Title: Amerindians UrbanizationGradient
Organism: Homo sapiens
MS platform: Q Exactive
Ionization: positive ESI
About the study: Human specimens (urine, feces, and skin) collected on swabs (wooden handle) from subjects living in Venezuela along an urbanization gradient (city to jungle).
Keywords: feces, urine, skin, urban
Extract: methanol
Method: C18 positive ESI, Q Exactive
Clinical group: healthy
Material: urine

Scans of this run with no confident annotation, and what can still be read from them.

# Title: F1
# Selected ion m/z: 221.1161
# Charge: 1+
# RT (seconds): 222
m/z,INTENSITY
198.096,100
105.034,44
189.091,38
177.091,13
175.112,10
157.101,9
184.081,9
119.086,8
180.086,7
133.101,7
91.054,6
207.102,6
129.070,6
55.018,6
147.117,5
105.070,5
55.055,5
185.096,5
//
The ion is C13H17O3+. A better scan would help confirm this.
Fragment ions: 55.018 C3H3O+; 55.055 C4H7+; 91.054 C7H7+; 105.034 C7H5O+; 105.070 C8H9+; 119.086 C9H11+; 129.070 C10H9+ (C3H8O3 lost); 133.101 C10H13+ (C3H4O3 lost); 147.117 C11H15+ (C2H2O3 lost); 157.101 C12H13+ (CH2O2 + H2O lost); 175.112 C12H15O+ (CH2O2 lost); 177.091 C11H13O2+ (C2H4O lost); 185.096 C13H13O+ (2 H2O lost); 189.091 C12H13O2+ (CH4O lost); 207.102 C12H15O3+ (CH2 lost)

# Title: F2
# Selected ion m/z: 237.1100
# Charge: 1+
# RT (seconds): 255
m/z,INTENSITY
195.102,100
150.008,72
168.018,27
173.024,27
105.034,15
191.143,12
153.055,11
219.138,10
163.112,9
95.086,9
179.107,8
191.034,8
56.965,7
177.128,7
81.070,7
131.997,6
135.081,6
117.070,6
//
Ion formula probably C11H18NaO4+. The call may need more than this one scan.

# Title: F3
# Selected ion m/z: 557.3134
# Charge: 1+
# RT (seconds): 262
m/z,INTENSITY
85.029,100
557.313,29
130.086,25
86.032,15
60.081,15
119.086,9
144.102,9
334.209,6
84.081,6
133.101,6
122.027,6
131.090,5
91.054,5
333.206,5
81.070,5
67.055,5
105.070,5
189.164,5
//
Fragments with one fitting formula: 144.102 C7H14NO2+, 133.101 C10H13+, 130.086 C6H12NO2+, 119.086 C9H11+, 91.054 C7H7+, 85.029 C4H5O2+, 84.081 C5H10N+, 81.070 C6H9+, 60.081 C3H10N+.

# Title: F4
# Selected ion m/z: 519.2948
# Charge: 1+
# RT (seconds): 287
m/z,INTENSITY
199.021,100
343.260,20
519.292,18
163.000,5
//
Likely formula C27H44O8 ([M+Na]+, ion C27H44NaO8+). This ion alone may not settle the call.
Fragment ions: 163.000 C6H4NaO4+; 199.021 C6H8NaO6+; 343.260 C21H36NaO2+; 519.292 C27H44NaO8+ precursor

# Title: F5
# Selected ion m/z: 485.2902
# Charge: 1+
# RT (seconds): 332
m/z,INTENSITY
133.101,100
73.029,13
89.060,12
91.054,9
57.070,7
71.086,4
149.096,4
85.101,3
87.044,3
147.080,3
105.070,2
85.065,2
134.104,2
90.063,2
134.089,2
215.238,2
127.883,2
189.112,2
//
[M+H]+ of C29H40O6, probably CCCc1ccc(C2OC(C(O)CO)C3OC(c4ccc(CCC)cc4)OC(CCC)C3O2)cc1. Class: Benzene and substituted derivatives.
Chance of each structure for C29H40O6 [M+H]+: CCCc1ccc(C2OC(C(O)CO)C3OC(c4ccc(CCC)cc4)OC(CCC)C3O2)cc1, p=0.71; none of these, p=0.29
Fragment ions: 57.070 C4H9+; 71.086 C5H11+; 73.029 C3H5O2+; 91.054 C7H7+ benzyl/tropylium; 133.101 C10H13+

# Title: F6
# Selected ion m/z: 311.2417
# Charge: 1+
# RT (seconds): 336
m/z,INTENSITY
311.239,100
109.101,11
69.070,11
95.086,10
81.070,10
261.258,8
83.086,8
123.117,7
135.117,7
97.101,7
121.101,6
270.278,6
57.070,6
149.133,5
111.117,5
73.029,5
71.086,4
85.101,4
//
Fragments with one fitting formula: 149.133 C11H17+, 135.117 C10H15+, 123.117 C9H15+, 121.101 C9H13+, 111.117 C8H15+, 109.101 C8H13+, 97.101 C7H13+, 95.086 C7H11+, 85.101 C6H13+, 83.086 C6H11+, 81.070 C6H9+, 73.029 C3H5O2+, 71.086 C5H11+, 69.070 C5H9+, 57.070 C4H9+.

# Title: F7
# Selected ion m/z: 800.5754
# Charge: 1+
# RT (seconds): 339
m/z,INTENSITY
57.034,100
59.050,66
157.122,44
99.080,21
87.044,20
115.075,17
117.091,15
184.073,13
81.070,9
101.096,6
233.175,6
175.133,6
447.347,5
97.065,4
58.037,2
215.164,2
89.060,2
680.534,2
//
Ion formula probably C44H83NO9P+. A better scan would help confirm this.
Fragment ions: 57.034 C3H5O+; 59.050 C3H7O+; 81.070 C6H9+; 87.044 C4H7O2+; 99.080 C6H11O+; 101.096 C6H13O+; 115.075 C6H11O2+; 117.091 C6H13O2+; 157.122 C9H17O2+; 175.133 C9H19O3+; 184.073 C5H15NO4P+; 233.175 C12H25O4+; 447.347 C28H47O4+
